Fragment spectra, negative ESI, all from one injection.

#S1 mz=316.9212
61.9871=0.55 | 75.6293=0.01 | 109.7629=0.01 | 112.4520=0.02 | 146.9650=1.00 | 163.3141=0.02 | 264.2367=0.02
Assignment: Reads as salt cluster ion (N4O12Na3-). A better scan would help confirm this. RT 812 s. CE 30.

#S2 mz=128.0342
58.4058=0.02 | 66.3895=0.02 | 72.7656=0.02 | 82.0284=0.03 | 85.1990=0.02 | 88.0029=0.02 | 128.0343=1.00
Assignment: Ion formula probably C5H6NO3-. A better scan would help confirm this. RT 814 s. CE 30.

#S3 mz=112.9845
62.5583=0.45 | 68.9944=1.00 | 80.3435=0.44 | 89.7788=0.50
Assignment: Composition C2F3O2-; not identified further. A better scan would help confirm this. Some main peaks are unassigned, so the spectrum may be mixed. RT 815 s. CE 30.

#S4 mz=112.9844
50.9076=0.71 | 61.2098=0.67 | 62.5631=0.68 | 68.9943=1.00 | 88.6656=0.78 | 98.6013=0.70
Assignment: Composition C2F3O2-; not identified further. A better scan would help confirm this. Some main peaks are unassigned, so the spectrum may be mixed. RT 818 s. CE 30.

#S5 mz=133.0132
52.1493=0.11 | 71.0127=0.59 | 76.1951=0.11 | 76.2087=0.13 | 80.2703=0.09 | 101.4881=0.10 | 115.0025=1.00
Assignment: Composition C4H5O5-; not identified further. RT 818 s. CE 30.

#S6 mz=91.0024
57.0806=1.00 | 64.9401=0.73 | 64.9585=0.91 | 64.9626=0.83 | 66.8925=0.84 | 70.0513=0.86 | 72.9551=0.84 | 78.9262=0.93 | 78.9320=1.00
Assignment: Likely inorganic or metal-containing ion. RT 821 s. CE 30.

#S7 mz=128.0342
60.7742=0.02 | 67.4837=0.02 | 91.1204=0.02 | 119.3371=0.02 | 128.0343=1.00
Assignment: Ion formula probably C5H6NO3-. A better scan would help confirm this. RT 821 s. CE 30.

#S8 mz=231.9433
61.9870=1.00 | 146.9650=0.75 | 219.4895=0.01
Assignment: Likely inorganic or metal-containing ion. RT 821 s. CE 30.

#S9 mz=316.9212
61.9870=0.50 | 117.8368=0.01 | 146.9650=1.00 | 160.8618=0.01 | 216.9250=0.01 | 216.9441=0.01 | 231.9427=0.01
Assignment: Reads as salt cluster ion (N4O12Na3-). A better scan would help confirm this. RT 822 s. CE 30.

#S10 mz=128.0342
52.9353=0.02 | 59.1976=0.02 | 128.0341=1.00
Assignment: Ion formula probably C5H6NO3-. A better scan would help confirm this. RT 824 s. CE 30.

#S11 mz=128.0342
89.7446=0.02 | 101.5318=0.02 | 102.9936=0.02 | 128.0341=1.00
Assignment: Ion formula probably C5H6NO3-. A better scan would help confirm this. RT 827 s. CE 30.

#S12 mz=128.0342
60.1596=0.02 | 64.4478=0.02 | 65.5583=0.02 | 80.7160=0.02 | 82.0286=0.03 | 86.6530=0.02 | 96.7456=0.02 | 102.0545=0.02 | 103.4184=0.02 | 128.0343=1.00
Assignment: Ion formula probably C5H6NO3-. A better scan would help confirm this. RT 830 s. CE 30.

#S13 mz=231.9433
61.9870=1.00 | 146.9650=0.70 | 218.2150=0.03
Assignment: Reads as salt cluster ion (N3O9Na2-). RT 835 s. CE 30.

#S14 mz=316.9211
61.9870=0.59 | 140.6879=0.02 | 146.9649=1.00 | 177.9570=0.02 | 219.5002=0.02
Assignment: Reads as salt cluster ion (N4O12Na3-). A better scan would help confirm this. RT 835 s. CE 30.

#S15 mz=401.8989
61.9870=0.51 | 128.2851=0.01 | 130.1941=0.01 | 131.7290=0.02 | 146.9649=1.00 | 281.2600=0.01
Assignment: Reads as salt cluster ion (N5O15Na4-). A better scan would help confirm this. RT 836 s. CE 30.

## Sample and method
Source: Arabidopsis thaliana
Mass spectrometer: Thermo Q Exactive HF hybrid Orbitrap
Method: HILIC amide, negative mode
Material: plant tissue
Title: Arabidopsis Nit1 knockout metabolomics
